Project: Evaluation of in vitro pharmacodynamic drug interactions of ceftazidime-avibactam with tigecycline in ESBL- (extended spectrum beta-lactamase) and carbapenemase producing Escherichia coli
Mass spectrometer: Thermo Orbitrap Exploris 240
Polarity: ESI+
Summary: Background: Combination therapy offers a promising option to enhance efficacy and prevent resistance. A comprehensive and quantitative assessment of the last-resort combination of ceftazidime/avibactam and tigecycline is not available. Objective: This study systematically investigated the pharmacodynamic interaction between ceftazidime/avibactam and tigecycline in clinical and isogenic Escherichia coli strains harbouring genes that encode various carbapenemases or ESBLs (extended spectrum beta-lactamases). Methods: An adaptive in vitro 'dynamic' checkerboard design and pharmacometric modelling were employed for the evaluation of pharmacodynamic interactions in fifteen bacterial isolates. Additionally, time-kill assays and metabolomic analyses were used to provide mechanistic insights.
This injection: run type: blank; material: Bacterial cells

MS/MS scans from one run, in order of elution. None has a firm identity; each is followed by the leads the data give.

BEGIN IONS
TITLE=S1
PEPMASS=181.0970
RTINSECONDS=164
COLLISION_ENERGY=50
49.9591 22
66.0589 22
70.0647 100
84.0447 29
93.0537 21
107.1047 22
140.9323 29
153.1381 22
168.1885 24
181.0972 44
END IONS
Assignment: Best ion formula, uncertain: C9H13N2O2+.

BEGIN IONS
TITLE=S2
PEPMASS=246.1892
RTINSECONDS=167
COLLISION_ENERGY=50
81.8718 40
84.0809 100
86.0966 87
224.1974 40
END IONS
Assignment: [M+H]+ of C12H24N2O3; a weak lead is H-Leu-Ile-OH, CCC(C)C(NC(=O)C(N)CC(C)C)C(=O)O or something close to it. Class: Carboxylic acids and derivatives. The selected precursor is its M+1 isotope peak. Confidence 0.54.

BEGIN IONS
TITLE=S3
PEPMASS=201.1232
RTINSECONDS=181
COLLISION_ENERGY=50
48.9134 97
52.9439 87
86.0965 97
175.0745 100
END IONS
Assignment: The ion is C9H17N2O3+. This scan alone may not settle the call. Some main peaks are unassigned, so the spectrum may be mixed.

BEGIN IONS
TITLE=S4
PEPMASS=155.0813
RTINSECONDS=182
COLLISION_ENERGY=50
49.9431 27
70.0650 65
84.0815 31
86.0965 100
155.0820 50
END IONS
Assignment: Best ion formula, uncertain: C7H11N2O2+. The spectrum may be mixed.

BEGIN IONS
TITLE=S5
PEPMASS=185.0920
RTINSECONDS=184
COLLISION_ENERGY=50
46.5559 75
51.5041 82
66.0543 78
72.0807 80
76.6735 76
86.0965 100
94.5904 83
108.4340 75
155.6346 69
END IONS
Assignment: Ion C8H13N2O3+, likely [M+H]+ of C8H12N2O3; structure open. Some main peaks are unassigned, so the spectrum may be mixed. The spectrum may be mixed.

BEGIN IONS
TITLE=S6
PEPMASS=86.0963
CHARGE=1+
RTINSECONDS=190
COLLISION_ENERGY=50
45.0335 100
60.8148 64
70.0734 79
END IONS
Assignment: The ion is C5H12N+. This ion alone may not settle the call. Some main peaks are unassigned, so the spectrum may be mixed.

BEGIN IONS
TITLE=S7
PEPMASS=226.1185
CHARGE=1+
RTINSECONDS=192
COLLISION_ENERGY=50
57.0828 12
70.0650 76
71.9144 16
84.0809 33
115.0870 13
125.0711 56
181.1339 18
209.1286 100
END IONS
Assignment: The ion is C10H16N3O3+. This ion alone may not settle the call. Confidence 0.98. The spectrum may be mixed.

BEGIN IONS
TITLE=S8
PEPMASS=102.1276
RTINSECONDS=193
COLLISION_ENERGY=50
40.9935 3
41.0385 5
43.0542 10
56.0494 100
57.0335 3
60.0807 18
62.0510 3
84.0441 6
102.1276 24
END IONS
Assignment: Ion C6H16N+, likely [M+H]+ of C6H15N; structure open. The spectrum may be mixed.

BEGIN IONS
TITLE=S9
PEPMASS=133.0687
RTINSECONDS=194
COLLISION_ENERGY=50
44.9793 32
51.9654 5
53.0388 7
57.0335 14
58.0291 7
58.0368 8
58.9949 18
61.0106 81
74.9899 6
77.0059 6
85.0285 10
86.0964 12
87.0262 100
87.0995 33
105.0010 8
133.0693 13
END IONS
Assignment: Precursor loses C2H6O to 87.0262. The ion is C5H10NO3+. The selected precursor is its M+1 isotope peak. The spectrum may be mixed.

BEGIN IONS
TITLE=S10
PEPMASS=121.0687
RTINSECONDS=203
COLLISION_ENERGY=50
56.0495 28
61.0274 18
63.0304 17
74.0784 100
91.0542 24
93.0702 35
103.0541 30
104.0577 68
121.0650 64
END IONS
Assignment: The ion is C4H10NO3+. The selected precursor is its M+1 isotope peak. The spectrum may be mixed.

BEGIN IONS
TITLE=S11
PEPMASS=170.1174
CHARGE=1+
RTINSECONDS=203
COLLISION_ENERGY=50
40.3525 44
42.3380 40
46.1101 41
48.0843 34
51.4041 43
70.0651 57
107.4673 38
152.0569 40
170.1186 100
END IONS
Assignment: The ion is C9H16NO2+. This scan alone may not settle the call. Some main peaks are unassigned, so the spectrum may be mixed.

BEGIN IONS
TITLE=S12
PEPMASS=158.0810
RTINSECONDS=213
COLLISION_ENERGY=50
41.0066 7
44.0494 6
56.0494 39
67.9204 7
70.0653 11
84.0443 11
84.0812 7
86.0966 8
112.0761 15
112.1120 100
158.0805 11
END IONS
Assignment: Small ions: 84.0443 C4H6NO+, 70.0653 C4H8N+, 56.0494 C3H6N+. The spectrum may be mixed.

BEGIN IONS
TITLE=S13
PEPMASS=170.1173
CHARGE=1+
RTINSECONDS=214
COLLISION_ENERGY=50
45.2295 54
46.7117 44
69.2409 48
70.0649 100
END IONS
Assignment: The ion is C9H16NO2+. This scan alone may not settle the call. Some main peaks are unassigned, so the spectrum may be mixed.

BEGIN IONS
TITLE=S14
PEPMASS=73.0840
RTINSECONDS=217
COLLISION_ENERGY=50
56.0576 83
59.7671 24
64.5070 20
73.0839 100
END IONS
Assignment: Precursor loses NH3 to 56.0576. The ion is C4H10N+. The selected precursor is its M+1 isotope peak.

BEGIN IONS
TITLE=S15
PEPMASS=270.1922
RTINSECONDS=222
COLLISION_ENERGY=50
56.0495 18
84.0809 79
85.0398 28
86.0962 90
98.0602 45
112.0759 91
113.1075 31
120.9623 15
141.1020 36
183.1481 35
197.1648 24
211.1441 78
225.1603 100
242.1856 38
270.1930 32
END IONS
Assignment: Ion C12H24N5O2+, likely [M+H]+ of C12H23N5O2; structure open. This scan alone may not settle the call. Confidence 0.81. The spectrum may be mixed.
Chance of each structure for C12H23N5O2 [M+H]+: 0.19 cyclo(L-Leu-Arg), CC(C)CC1NC(=O)C(CCCNC(=N)N)NC1=O; 0.03 CCC(C)C1NC(=O)C(CCCNC(=N)N)NC1=O (in silico); 0.78 none of these
